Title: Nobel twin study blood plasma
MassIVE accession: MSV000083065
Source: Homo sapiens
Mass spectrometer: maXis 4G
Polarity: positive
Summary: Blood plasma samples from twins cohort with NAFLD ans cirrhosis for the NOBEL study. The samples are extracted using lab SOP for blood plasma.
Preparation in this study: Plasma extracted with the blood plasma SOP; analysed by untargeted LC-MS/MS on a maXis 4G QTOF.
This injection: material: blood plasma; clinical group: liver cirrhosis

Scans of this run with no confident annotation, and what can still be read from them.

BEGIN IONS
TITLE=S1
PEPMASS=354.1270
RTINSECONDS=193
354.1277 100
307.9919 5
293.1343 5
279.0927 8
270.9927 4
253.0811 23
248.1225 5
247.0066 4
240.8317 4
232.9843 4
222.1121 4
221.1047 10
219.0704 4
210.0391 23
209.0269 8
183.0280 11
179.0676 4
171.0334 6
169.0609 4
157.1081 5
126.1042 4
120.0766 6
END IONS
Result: C19H20N3O2S+; most likely C19H19N3O2S as [M+H]+. No structure assigned.

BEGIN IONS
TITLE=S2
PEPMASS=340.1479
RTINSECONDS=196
340.1486 100 precursor
323.2419 7
322.2151 6
321.1605 5
283.1506 5
281.0760 5
279.0965 16
256.0819 6
254.0835 5
253.0785 70 C15H13N2S+ (C4H9NO lost)
221.1057 42
211.0368 6
210.0367 8 C13H8NS+
209.0277 10
196.0768 5
194.9957 5
178.0543 5
171.2002 6
156.1379 5
154.9733 6
137.0974 6
114.0916 5 C6H12NO+
END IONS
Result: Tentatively Quetiapine Hydroxy Impurity, OCCN1CCN(C2=Nc3ccccc3Sc3ccccc32)CC1 (C19H21N3OS, [M+H]+). Class: Benzothiazepines.
Chance of each structure for C19H21N3OS [M+H]+: Quetiapine Hydroxy Impurity, OCCN1CCN(C2=Nc3ccccc3Sc3ccccc32)CC1 (69%) | CC[N+]1([O-])CCN(C2=Nc3ccccc3Sc3ccccc32)CC1 (in silico) (3%) | other (28%)

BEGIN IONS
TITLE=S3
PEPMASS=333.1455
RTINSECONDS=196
331.2148 18
301.1181 100 C16H17N2O4+ (CH4O lost)
285.0378 7
283.1169 29
280.1247 10
256.1145 9
255.1122 14 C15H15N2O2+ (C2H6O3 lost)
255.0921 14
238.0895 14
232.0722 9
221.0262 7
216.1261 8
210.0858 7
204.0532 10
202.1091 9
197.1120 9
193.2051 7
187.0867 8 C11H11N2O+
186.9779 8
183.0822 7
173.0808 9 C8H13O4+
123.1126 10
END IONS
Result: Ion formula probably C17H21N2O5+. A better scan would help confirm this.

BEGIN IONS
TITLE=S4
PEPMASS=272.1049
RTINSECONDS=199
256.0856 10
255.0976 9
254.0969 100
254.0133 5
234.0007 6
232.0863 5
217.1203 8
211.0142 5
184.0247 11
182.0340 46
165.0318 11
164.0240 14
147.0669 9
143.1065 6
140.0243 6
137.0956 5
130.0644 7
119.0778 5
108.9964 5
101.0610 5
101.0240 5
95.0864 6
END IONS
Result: The ion is C13H19ClNO3+. A better scan would help confirm this.

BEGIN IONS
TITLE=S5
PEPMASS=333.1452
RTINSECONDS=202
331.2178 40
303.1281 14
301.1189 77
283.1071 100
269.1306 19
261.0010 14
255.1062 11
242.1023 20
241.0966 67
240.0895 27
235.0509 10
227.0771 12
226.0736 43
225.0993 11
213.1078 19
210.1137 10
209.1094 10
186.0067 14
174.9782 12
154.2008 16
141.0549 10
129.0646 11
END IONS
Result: Ion formula probably C17H21N2O5+. A better scan would help confirm this.

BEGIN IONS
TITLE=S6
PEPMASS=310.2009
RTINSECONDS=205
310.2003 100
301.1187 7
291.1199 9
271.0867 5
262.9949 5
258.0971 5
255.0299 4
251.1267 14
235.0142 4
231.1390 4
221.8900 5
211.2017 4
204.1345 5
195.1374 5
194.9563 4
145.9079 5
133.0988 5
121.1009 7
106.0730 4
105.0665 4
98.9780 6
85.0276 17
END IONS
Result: Ion formula probably C17H28NO4+.

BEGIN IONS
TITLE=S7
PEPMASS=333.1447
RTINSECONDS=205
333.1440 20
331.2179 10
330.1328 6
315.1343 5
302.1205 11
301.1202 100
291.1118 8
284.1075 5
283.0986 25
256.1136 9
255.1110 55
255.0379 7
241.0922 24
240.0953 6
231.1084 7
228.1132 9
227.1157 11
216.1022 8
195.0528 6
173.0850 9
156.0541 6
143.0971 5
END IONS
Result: Ion formula probably C17H21N2O5+.

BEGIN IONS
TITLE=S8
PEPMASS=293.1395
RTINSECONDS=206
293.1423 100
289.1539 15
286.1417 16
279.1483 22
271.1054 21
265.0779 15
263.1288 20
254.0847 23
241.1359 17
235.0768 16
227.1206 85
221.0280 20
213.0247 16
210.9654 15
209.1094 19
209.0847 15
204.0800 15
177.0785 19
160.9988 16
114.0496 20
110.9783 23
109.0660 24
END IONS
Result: Probably not a sample metabolite as such: calcium adduct ion, CaC10H25N2O5+. A better scan would help confirm this.

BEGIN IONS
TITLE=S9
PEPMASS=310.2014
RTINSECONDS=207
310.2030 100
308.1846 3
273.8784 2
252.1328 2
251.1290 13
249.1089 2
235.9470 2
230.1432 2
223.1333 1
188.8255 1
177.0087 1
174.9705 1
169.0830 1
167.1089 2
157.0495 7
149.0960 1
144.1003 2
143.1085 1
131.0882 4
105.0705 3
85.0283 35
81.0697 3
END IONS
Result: Small ions: 157.0495 C7H9O4+, 85.0283 C4H5O2+, 81.0697 C6H9+. No formula scored well. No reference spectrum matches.

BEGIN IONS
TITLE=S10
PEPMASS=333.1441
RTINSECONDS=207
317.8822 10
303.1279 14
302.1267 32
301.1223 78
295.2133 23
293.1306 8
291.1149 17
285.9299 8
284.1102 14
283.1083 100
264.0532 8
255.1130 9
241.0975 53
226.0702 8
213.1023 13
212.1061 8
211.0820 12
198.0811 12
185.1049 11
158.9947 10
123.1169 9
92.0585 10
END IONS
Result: The ion is C17H21N2O5+. A better scan would help confirm this.

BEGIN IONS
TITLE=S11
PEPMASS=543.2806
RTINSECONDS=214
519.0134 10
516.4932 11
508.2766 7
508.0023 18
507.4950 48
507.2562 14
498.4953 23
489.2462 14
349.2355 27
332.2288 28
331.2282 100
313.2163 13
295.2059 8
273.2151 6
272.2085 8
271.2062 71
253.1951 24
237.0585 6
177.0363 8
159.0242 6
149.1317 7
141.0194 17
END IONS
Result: C27H43O11+; most likely C27H42O11 as [M+H]+. No structure assigned.

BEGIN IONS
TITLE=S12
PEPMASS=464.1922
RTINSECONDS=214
464.1878 16 precursor
461.2442 7
441.0586 8
430.3040 11
412.2899 8
379.1022 7 C18H19O9+ (C5H11N lost)
331.0487 6
289.1600 19
288.1599 100 C17H22NO3+
245.1074 6
243.0087 6
238.1319 6
218.1027 8 C9H16NO5+
203.0689 46
185.1450 7
183.0156 6
182.8160 9
171.1141 6
157.0992 6
143.0842 9
137.0600 18 C8H9O2+
133.0657 7
END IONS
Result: Ion formula probably C23H30NO9+.

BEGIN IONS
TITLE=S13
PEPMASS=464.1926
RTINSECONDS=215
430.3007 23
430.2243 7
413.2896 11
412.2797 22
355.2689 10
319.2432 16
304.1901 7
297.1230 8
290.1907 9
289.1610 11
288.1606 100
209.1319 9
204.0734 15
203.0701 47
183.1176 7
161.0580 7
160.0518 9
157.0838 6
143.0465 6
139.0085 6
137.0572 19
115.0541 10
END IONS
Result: Ion formula probably C23H30NO9+. A better scan would help confirm this.

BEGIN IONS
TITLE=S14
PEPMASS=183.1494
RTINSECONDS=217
183.1476 37 precursor
177.9851 9
171.0297 4
165.0941 5
159.9664 13
157.8817 4
156.1900 4
156.1384 100 C9H18NO+ (HCN lost)
156.0364 5
155.9530 4
151.9713 5
150.0389 6
143.9594 4
141.9598 25
131.9749 12
130.9663 7
123.0240 3
113.9646 9
112.9538 7
105.0289 5
88.9314 10
84.9590 7
END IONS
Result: C10H19N2O+; most likely C10H18N2O as [M+H]+. No structure assigned. A better scan would help confirm this.

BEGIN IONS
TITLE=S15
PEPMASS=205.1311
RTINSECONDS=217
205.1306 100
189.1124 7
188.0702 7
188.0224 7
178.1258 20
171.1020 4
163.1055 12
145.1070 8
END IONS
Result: The ion is C10H18N2NaO+. A better scan would help confirm this.

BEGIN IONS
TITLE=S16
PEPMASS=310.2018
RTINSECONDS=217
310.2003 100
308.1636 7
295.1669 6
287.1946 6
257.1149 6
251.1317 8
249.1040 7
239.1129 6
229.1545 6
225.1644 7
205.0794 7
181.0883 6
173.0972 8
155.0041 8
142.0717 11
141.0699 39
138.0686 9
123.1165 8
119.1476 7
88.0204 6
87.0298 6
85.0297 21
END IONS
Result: The ion is C17H28NO4+. A better scan would help confirm this.

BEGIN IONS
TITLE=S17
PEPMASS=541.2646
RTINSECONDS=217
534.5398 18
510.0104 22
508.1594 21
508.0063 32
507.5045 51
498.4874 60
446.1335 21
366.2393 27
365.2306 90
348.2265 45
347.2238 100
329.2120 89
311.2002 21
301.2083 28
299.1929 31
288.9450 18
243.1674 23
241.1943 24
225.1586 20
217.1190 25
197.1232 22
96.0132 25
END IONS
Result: Ion formula probably C27H41O11+. A better scan would help confirm this. Much of the strong signal is not assigned to this ion.

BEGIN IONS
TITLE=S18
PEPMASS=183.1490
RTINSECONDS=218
183.1495 81 precursor
179.0239 6
169.0954 8
167.1044 8
161.0808 8
159.9712 46
157.1370 6
156.1379 100 C9H18NO+ (HCN lost)
156.0847 5
141.9597 18
141.0476 8
140.0800 8
131.9724 5
125.0758 7
124.0842 9
123.0744 8
121.1029 8
113.9596 6
109.0658 9
106.1193 9
99.0006 7
97.9702 5
END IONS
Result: C10H19N2O+; most likely C10H18N2O as [M+H]+. No structure assigned. A better scan would help confirm this.

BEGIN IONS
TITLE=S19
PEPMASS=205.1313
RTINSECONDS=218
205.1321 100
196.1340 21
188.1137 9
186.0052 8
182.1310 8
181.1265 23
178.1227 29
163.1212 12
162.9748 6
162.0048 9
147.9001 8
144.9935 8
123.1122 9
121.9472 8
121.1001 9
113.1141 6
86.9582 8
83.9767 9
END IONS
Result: Ion formula probably C10H18N2NaO+. A better scan would help confirm this.

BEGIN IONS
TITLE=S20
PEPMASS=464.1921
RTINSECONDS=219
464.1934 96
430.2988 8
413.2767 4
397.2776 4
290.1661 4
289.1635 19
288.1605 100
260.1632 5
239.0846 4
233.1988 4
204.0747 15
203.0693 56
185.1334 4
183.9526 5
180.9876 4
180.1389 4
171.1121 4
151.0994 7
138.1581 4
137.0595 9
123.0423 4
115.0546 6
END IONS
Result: Ion formula probably C23H30NO9+. A better scan would help confirm this.

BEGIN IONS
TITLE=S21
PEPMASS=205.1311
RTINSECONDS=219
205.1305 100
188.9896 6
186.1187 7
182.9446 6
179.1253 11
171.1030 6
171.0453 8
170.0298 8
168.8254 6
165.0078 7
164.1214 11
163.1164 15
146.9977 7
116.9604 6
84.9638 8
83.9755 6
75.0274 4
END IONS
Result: The ion is C10H18N2NaO+. A better scan would help confirm this.

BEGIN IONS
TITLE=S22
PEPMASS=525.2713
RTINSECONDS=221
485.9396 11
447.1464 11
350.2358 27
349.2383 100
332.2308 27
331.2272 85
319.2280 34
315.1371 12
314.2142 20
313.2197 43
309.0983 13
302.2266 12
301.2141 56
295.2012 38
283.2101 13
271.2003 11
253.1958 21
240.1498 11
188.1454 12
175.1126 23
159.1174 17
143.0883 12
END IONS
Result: Ion formula probably C27H41O10+. A better scan would help confirm this.
